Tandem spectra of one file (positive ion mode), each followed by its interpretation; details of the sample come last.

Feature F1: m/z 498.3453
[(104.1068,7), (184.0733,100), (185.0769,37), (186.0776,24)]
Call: Ion formula probably C24H51NO7P+. The selected precursor is its M+2 isotope peak. Confidence 0.83. Observed at 7.2 min.

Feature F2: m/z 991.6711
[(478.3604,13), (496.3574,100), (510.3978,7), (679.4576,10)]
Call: Ion formula probably C48H101N2O14P2+. A better scan would help confirm this. Confidence 0.70. Observed at 7.2 min.
Annotated peaks: m/z 496.3574 C35H46NO+

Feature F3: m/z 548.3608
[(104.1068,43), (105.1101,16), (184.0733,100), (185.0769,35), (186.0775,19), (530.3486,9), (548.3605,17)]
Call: Tentatively the lipid LPC 20:3 (C28H52NO7P, [M+H]+). The selected precursor is its M+2 isotope peak. Confidence 0.62. Observed at 7.2 min.

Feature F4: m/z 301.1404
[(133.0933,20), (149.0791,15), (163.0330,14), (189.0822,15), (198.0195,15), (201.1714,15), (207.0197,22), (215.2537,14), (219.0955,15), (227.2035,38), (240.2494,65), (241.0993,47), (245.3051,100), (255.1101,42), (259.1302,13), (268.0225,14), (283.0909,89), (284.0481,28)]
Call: The ion is C16H22NaO4+. This ion alone may not settle the call. Observed at 7.2 min.

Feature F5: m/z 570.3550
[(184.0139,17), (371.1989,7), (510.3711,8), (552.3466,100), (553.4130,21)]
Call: Likely the lipid LPC 22:5 (C30H52NO7P, [M+H]+). A better scan would help confirm this. Confidence 0.85. Observed at 7.3 min.
Annotated peaks: m/z 552.3466 C30H51NO6P+ (H2O lost); m/z 371.1989 C19H32O5P+

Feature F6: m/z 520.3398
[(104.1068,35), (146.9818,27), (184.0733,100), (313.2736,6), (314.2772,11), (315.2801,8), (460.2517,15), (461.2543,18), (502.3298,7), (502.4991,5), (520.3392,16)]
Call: Tentatively the lipid LPC 18:2 (C26H50NO7P, [M+H]+). Confidence 0.53. Observed at 7.3 min.
Annotated peaks: m/z 520.3392 C26H51NO7P+ (precursor); m/z 502.3298 C26H49NO6P+ (H2O lost); m/z 313.2736 C19H37O3+; m/z 184.0733 C5H15NO4P+; m/z 104.1068 C5H14NO+

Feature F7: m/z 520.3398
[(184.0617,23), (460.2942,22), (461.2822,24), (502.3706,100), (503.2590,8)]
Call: Ion formula probably C26H51NO7P+. A better scan would help confirm this. Much of the strong signal is not assigned to this ion. Observed at 7.3 min.

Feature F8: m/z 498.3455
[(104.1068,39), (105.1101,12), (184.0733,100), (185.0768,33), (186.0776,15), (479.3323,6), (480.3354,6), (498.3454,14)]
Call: The ion is C24H51NO7P+. Likely class: Glycerophospholipids. The selected precursor is its M+2 isotope peak. Confidence 0.95. Observed at 7.4 min.

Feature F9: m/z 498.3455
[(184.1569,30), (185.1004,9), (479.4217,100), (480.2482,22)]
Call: The ion is C24H51NO7P+. The selected precursor is its M+2 isotope peak. Observed at 7.4 min.

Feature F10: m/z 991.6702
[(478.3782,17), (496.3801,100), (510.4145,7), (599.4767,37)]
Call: The ion is C48H101N2O14P2+. A better scan would help confirm this. Confidence 0.96. Observed at 7.4 min.
Annotated peaks: m/z 510.4145 C30H56NO5+

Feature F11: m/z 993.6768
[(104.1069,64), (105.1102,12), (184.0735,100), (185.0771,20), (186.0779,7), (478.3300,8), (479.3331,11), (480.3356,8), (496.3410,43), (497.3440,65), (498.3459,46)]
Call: The ion is C48H101N2O14P2+. The selected precursor is its M+2 isotope peak. Confidence 0.90. Observed at 7.4 min.

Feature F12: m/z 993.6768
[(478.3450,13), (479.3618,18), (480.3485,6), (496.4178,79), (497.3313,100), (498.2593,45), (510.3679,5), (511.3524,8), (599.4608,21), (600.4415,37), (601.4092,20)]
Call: The ion is C48H101N2O14P2+. The selected precursor is its M+2 isotope peak. Confidence 0.91. Observed at 7.5 min.

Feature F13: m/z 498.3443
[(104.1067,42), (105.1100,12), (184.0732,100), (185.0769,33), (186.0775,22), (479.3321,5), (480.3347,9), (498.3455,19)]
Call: Ion formula probably C24H51NO7P+. The selected precursor is its M+2 isotope peak. Confidence 0.55. Observed at 7.6 min.

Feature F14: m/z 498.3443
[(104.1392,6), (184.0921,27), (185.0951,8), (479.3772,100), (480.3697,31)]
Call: Ion formula probably C27H48NO7+. A better scan would help confirm this. Much of the strong signal is not assigned to this ion. Observed at 7.6 min.

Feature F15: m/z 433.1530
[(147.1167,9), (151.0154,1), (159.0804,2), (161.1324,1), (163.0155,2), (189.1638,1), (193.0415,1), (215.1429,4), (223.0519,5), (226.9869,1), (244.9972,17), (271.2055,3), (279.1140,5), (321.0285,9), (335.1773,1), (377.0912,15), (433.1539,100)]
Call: Losses from the precursor: C4H8 to 377.0912. Low-mass fragments fit 161.1324 C12H17+, 147.1167 C11H15+. Tentative formulas, best first: C24H27NaO4P+ (100% of fragment height). Observed at 7.6 min.

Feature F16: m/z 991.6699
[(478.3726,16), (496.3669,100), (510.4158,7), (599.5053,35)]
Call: The ion is C48H101N2O14P2+. A better scan would help confirm this. Confidence 0.97. Observed at 7.6 min.
Annotated peaks: m/z 510.4158 C30H56NO5+; m/z 496.3669 C25H56NO4P2+

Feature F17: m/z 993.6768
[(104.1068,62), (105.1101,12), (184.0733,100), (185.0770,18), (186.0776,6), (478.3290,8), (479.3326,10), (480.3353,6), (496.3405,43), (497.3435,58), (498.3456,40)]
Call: Ion formula probably C48H101N2O14P2+. The selected precursor is its M+2 isotope peak. Confidence 0.89. Observed at 7.6 min.

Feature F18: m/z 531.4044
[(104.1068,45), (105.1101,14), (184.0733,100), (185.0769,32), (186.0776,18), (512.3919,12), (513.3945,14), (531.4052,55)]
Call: Losses from the precursor: H2O to 513.3945. Low-mass fragments fit 104.1068 C5H14NO+. Observed at 7.6 min.

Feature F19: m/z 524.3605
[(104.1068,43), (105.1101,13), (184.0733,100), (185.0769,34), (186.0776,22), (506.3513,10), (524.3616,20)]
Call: The ion is C26H53NO7P+. Likely class: Glycerophospholipids. The selected precursor is its M+2 isotope peak. Confidence 0.96. Observed at 7.7 min.

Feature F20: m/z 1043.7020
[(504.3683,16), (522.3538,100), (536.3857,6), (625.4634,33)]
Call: The ion is C52H105N2O14P2+. A better scan would help confirm this. Much of the strong signal is not assigned to this ion. Observed at 7.7 min.

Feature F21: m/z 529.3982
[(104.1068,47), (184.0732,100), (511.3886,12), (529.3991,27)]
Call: Losses from the precursor: H2O to 511.3886. Tentative formulas, best first: C32H53N2O4+ (90% of fragment height); C25H58N2O7P+ (100% of fragment height). Top candidate: [M+H]+ of C32H52N2O4. Under C32H53N2O4+: assigned ions: 511.3886 C32H51N2O3+, 104.1068 C5H14NO+. Observed at 7.8 min.

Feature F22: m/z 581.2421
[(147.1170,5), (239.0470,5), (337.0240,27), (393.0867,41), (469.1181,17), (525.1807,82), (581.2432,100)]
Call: Losses from the precursor: C4H8 to 525.1807. Low-mass fragments fit 147.1170 C11H15+. Observed at 7.8 min.

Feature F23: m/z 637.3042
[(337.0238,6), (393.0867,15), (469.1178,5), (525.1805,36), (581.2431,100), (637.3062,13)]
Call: Ion formula probably C33H51O8P2+. This ion alone may not settle the call. Confidence 0.70. Observed at 7.9 min.
Annotated peaks: m/z 637.3062 C33H51O8P2+ (precursor); m/z 581.2431 C29H43O8P2+ (C4H8 lost); m/z 525.1805 C25H35O8P2+; m/z 469.1178 C21H27O8P2+; m/z 393.0867 C15H23O8P2+; m/z 337.0238 C11H15O8P2+

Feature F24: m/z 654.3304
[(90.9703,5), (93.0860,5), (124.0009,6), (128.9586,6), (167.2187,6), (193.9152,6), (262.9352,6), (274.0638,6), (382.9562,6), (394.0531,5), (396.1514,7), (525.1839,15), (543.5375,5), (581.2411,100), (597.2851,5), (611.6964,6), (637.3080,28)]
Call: Tentatively CC(C)(C)c1ccc(OP2(=O)OCC3(CO2)COP(=O)(Oc2ccc(C(C)(C)C)cc2C(C)(C)C)OC3)c(C(C)(C)C)c1 (C33H50O8P2, [M+NH4]+). A better scan would help confirm this. Confidence 0.60. Observed at 7.9 min.
Annotated peaks: m/z 637.3080 C33H51O8P2+ (NH3 lost); m/z 581.2411 C29H43O8P2+ (C4H11N lost)
Structure candidates for C33H50O8P2 [M+NH4]+, most likely first: CC(C)(C)c1ccc(OP2(=O)OCC3(CO2)COP(=O)(Oc2ccc(C(C)(C)C)cc2C(C)(C)C)OC3)c(C(C)(C)C)c1: 60%; not listed: 40%

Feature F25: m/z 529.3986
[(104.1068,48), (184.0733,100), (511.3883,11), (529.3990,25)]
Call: Losses from the precursor: H2O to 511.3883. Tentative formulas, best first: C32H53N2O4+ (90% of fragment height); C25H58N2O7P+ (100% of fragment height). Top candidate: [M+H]+ of C32H52N2O4. Under C32H53N2O4+: assigned ions: 511.3883 C32H51N2O3+, 104.1068 C5H14NO+. Observed at 8.0 min.

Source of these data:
MS platform: LTQ Velos ETD
Study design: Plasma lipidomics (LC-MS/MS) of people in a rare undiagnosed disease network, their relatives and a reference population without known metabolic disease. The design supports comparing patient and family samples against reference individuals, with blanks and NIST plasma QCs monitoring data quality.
Method: LC-MS/MS lipidomics positive mode
Run type: pooled QC
Title: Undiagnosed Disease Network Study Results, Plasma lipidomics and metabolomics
